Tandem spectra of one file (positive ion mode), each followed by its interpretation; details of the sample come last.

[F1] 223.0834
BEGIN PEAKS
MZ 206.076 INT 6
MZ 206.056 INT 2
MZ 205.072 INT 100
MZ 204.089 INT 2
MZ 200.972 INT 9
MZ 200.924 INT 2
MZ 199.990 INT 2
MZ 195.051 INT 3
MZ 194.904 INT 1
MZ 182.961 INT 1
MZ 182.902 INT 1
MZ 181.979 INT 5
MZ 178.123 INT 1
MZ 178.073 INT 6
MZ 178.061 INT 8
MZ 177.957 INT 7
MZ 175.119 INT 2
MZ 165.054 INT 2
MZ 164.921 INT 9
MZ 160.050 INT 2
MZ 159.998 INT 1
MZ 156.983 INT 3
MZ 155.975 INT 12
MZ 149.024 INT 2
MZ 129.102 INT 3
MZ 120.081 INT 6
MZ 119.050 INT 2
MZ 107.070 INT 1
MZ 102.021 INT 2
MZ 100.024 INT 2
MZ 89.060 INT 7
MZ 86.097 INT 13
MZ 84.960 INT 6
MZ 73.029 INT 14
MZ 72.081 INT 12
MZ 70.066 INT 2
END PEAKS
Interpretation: Mass differences fit H2O to 205.072. Candidate ion formulas, none certain: C9H11N4O3+, score 0.84. If right, neutral C9H10N4O3, [M+H]+. Under C9H11N4O3+: fragment formulas: 205.072 C9H9N4O2+, 178.061 C8H8N3O2+, 120.081 C8H10N+, 73.029 C3H5O2+. It comes off at 0.7 min.

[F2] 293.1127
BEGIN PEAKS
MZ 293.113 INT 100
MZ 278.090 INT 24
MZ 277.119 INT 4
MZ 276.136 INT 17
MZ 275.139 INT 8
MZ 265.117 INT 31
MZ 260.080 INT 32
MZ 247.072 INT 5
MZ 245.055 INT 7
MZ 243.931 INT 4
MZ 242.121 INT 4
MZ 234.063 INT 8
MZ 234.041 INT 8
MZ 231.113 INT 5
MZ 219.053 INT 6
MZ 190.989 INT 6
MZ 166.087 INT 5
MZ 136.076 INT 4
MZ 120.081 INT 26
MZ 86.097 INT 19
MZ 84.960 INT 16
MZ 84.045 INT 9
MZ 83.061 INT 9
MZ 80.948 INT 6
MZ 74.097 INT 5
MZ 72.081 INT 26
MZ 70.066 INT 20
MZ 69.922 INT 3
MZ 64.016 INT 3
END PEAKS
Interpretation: Tentative composition C14H17N2O5+. Confidence 0.66. It comes off at 0.8 min.
Annotated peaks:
- 293.113 = precursor
- 278.090 = C13H14N2O5+•
- 265.117 = C13H17N2O4+ (CO lost)
- 260.080 = C13H12N2O4+•
- 247.072 = C12H11N2O4+ (C2H6O lost)
- 245.055 = C12H9N2O4+ (C2H8O lost)
- 234.063 = C11H10N2O4+•
- 234.041 = C11H8NO5+ (C3H9N lost)
- 231.113 = C13H15N2O2+ (CH2O3 lost)
- 219.053 = C11H9NO4+•
- 166.087 = C9H12NO2+
- 136.076 = C8H10NO+
- 120.081 = C8H10N+
- 86.097 = C5H12N+
- 84.045 = C4H6NO+
- 83.061 = C4H7N2+
- 74.097 = C4H12N+
- 72.081 = C4H10N+
- 70.066 = C4H8N+

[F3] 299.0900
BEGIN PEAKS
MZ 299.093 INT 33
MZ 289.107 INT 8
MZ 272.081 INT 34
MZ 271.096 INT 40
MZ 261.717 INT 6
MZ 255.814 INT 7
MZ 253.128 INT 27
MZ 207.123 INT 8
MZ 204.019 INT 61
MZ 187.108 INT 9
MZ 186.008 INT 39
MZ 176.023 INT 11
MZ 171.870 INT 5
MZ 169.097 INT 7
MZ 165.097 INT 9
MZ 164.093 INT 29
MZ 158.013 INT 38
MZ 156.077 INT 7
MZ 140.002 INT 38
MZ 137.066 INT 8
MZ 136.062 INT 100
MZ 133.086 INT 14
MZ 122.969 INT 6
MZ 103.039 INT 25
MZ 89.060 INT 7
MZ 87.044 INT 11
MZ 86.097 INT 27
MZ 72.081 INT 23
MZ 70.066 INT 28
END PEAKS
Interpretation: Mass differences fit HCN to 272.081, CO to 271.096. Small ions: 156.077 C6H10N3O2+, 103.039 C4H7O3+, 89.060 C4H9O2+, 87.044 C4H7O2+, 86.097 C5H12N+, 72.081 C4H10N+, 70.066 C4H8N+. It comes off at 1.0 min.

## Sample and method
Source given for the study: environmental samples
Acquired on: Q Exactive
Preparation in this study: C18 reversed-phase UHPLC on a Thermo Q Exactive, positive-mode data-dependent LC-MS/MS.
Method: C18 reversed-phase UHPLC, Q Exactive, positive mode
Project: EMP 500 Metabolomics
